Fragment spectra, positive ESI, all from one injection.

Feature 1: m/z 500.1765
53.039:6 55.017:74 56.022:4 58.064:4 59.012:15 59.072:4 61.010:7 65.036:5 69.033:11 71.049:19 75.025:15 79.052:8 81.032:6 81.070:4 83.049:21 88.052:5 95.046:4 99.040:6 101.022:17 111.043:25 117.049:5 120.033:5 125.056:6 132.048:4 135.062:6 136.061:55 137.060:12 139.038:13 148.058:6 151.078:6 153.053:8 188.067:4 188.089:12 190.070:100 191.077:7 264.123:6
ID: Fragments with one fitting formula: 59.012 C2H3O2+, 55.017 C3H3O+, 53.039 C4H5+. Formula: undetermined. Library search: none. Eluted at 52 s.

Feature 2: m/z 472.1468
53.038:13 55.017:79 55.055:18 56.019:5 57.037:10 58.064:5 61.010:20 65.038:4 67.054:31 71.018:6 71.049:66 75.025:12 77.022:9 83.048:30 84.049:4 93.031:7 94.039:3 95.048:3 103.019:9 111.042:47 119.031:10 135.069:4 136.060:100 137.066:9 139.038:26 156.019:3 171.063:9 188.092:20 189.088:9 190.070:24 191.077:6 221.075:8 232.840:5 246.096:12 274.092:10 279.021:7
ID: Fragments with one fitting formula: 77.022 C2H5O3+, 58.064 C3H8N+, 55.055 C4H7+, 55.017 C3H3O+. Formula: undetermined. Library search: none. Eluted at 38 s.

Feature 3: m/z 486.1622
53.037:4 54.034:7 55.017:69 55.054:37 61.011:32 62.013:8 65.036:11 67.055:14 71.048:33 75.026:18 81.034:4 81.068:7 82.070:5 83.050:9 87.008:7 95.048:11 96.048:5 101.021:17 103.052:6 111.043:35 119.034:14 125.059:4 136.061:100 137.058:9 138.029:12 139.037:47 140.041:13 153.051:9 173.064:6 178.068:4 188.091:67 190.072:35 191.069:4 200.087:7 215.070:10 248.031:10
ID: Fragments with one fitting formula: 87.008 C3H3O3+, 67.055 C5H7+, 55.054 C4H7+, 55.017 C3H3O+, 54.034 C3H4N+. Formula: undetermined. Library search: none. Eluted at 44 s.

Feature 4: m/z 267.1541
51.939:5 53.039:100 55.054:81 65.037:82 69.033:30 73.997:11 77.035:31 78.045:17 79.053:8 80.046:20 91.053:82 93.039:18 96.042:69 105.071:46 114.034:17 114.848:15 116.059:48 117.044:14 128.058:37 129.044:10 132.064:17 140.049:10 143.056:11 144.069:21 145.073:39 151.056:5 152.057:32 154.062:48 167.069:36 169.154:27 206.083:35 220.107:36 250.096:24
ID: Fragments with one fitting formula: 132.064 C5H10NO3+, 55.054 C4H7+, 53.039 C4H5+. Formula: undetermined. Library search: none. Eluted at 77 s.

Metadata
Organism or sample type: Antarctic bacteria
Mass spectrometer: Agilent QTOF
Study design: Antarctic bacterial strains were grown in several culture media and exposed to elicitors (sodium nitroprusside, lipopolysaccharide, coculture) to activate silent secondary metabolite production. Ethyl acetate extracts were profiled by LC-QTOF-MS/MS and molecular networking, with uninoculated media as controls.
Medium: ISP4
Treatment: lipopolysaccharide (LPS)
Study: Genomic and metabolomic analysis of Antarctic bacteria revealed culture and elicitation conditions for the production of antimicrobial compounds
Tags: Metabolome, Antarctic, Bacteria
